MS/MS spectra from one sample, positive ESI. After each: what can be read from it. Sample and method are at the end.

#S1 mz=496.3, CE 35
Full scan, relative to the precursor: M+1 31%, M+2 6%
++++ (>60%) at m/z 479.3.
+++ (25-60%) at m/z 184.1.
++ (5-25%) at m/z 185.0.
Ion formula probably C24H51NO7P+. This spectrum alone may not be enough to confirm it. Elutes at 93.4 min.

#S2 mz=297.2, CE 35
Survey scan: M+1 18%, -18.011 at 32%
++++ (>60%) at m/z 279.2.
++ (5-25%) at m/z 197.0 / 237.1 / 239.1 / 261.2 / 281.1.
Ion formula probably C18H33O3+. This spectrum alone may not be enough to confirm it. Elutes at 93.6 min.

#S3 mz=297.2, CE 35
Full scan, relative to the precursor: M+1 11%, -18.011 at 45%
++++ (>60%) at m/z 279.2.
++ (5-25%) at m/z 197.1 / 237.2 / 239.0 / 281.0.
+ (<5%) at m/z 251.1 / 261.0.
Ion formula probably C18H33O3+. This spectrum alone may not be enough to confirm it. Elutes at 93.7 min.

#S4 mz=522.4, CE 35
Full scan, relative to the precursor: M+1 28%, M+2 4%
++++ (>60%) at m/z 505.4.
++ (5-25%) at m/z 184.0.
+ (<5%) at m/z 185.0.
Ion formula probably C26H53NO7P+. This spectrum alone may not be enough to confirm it. Elutes at 94.0 min.

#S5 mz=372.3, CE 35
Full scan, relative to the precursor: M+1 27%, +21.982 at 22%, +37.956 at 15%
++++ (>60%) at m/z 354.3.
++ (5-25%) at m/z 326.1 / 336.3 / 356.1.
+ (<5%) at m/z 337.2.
Ion formula probably C22H46NO3+. This spectrum alone may not be enough to confirm it. Elutes at 94.1 min.

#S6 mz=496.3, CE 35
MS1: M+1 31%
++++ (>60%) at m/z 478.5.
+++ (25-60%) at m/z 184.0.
Ion formula probably C24H51NO7P+. This spectrum alone may not be enough to confirm it. Elutes at 94.2 min.

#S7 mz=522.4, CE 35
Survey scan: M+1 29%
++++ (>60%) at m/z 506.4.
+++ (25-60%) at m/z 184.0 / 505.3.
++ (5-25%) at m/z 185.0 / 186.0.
Ion formula probably C26H53NO7P+. This spectrum alone may not be enough to confirm it. Elutes at 95.0 min.

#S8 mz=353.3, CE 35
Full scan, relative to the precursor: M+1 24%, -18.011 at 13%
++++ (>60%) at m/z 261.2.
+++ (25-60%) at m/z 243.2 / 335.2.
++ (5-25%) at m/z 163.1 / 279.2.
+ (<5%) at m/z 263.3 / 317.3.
Ion formula probably C21H37O4+. This spectrum alone may not be enough to confirm it. Elutes at 95.0 min.

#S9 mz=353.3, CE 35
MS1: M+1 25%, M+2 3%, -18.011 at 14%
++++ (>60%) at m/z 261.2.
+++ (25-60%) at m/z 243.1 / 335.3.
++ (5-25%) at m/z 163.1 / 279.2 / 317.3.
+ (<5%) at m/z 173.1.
Ion formula probably C21H37O4+. This spectrum alone may not be enough to confirm it. Elutes at 95.1 min.

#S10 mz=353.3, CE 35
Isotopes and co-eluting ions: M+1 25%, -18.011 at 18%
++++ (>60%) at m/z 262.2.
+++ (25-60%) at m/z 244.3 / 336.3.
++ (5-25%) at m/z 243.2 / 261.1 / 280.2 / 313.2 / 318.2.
Ion formula probably C21H37O4+. This spectrum alone may not be enough to confirm it. Elutes at 95.2 min.

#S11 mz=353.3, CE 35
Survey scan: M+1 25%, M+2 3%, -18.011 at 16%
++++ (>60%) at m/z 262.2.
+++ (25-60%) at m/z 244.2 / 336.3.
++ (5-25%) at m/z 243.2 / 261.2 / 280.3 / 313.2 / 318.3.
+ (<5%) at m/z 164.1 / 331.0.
Ion formula probably C21H37O4+. This spectrum alone may not be enough to confirm it. Elutes at 95.3 min.

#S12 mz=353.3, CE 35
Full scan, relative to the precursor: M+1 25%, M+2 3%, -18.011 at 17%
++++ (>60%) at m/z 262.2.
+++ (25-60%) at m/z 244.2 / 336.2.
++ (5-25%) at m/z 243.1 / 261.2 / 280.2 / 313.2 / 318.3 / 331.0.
Ion formula probably C21H37O4+. This spectrum alone may not be enough to confirm it. Elutes at 95.4 min.

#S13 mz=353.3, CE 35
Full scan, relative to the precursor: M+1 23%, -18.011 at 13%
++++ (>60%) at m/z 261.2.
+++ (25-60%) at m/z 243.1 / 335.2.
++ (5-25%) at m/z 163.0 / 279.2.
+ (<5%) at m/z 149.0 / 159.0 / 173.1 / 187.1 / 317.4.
Ion formula probably C21H37O4+. This spectrum alone may not be enough to confirm it. Elutes at 95.6 min.

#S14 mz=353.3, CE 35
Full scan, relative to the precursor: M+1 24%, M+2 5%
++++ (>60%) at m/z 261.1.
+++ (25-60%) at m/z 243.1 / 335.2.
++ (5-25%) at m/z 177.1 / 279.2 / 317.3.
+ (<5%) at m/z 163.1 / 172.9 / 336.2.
Ion formula probably C21H37O4+. This spectrum alone may not be enough to confirm it. Elutes at 96.2 min.

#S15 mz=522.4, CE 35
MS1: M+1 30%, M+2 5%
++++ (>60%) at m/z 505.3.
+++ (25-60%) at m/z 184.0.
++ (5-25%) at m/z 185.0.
Ion formula probably C26H53NO7P+. This spectrum alone may not be enough to confirm it. Elutes at 96.3 min.

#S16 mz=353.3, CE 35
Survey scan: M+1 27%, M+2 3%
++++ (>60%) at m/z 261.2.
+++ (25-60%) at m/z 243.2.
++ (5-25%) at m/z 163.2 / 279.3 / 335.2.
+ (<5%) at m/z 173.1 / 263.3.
Ion formula probably C21H37O4+. This spectrum alone may not be enough to confirm it. Elutes at 96.3 min.

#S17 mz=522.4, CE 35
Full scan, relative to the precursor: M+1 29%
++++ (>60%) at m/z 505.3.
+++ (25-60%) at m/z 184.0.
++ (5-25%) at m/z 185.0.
Ion formula probably C26H53NO7P+. This spectrum alone may not be enough to confirm it. Confidence 0.81. Elutes at 96.4 min.

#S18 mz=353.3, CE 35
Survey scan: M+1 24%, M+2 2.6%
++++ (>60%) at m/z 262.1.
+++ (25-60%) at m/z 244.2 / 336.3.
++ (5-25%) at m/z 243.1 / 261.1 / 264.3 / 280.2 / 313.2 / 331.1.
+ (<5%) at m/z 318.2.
Ion formula probably C21H37O4+. This spectrum alone may not be enough to confirm it. Elutes at 96.5 min.

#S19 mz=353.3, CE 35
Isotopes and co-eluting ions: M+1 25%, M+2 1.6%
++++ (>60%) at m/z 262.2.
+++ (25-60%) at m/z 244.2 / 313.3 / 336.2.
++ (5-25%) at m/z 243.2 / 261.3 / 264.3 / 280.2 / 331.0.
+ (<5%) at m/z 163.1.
Ion formula probably C21H37O4+. This spectrum alone may not be enough to confirm it. Elutes at 96.5 min.

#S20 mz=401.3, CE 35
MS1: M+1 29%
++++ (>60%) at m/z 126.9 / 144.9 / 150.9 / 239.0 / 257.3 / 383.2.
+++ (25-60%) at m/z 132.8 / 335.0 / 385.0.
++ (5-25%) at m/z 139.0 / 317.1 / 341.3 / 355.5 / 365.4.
Ion formula probably C22H41O6+. This spectrum alone may not be enough to confirm it. Elutes at 96.5 min.

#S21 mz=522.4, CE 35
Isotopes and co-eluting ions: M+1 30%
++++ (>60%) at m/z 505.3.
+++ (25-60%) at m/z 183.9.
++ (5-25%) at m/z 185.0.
Ion formula probably C26H53NO7P+. This spectrum alone may not be enough to confirm it. Confidence 0.81. Elutes at 96.9 min.

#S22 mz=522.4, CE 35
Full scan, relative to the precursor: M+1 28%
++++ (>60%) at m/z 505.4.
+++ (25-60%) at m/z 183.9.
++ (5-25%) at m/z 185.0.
Ion formula probably C26H53NO7P+. This spectrum alone may not be enough to confirm it. Elutes at 97.0 min.

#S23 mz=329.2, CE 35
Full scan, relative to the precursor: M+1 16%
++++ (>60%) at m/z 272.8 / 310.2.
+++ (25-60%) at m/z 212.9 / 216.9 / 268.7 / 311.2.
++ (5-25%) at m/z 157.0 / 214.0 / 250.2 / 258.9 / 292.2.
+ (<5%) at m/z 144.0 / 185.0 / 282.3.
Ion formula probably C16H25O7+. This spectrum alone may not be enough to confirm it. Elutes at 97.8 min.

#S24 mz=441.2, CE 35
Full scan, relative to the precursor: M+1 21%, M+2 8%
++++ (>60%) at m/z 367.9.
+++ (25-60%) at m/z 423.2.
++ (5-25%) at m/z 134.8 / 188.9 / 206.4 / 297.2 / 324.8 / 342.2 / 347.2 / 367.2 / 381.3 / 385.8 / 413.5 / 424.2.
Ion formula probably C20H29N2O9+. This spectrum alone may not be enough to confirm it. Elutes at 97.8 min.

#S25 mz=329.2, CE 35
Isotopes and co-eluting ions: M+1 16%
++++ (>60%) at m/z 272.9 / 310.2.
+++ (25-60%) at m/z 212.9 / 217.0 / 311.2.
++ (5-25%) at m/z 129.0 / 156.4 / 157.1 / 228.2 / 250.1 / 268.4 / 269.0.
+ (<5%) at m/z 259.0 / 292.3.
Ion formula probably C16H25O7+. This spectrum alone may not be enough to confirm it. Elutes at 97.9 min.

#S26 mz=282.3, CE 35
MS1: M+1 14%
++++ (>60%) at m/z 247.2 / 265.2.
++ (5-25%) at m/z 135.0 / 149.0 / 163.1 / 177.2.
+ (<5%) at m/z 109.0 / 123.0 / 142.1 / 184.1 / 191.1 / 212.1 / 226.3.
Ion formula probably C18H36NO+. This spectrum alone may not be enough to confirm it. Elutes at 98.7 min.

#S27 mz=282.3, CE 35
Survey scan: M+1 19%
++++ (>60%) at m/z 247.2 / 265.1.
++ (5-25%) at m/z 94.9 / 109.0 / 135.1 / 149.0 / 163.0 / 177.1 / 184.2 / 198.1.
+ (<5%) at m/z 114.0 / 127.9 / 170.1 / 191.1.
Ion formula probably C18H36NO+. This spectrum alone may not be enough to confirm it. Elutes at 98.8 min.

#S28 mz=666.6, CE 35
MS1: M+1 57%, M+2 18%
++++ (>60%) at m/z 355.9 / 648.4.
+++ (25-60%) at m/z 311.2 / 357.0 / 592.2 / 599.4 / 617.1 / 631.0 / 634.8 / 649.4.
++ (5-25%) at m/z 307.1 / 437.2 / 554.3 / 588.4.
Ion formula probably C41H80NO5+. This spectrum alone may not be enough to confirm it. Elutes at 99.3 min.

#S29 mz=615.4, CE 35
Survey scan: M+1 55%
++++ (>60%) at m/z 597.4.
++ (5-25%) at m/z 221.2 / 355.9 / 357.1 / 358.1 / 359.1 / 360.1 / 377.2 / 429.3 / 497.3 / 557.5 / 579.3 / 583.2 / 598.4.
Ion formula probably C40H55O5+. This spectrum alone may not be enough to confirm it. Elutes at 99.3 min.

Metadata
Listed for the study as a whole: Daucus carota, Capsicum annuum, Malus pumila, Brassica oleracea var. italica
Instrument: LTQ-FT (Thermo Fisher Scientific)
Sample metadata: tissue: shoot; organism: Brassica rapa var. pekinensis; isolate: KDRI2022_SE62_KP005
Dataset: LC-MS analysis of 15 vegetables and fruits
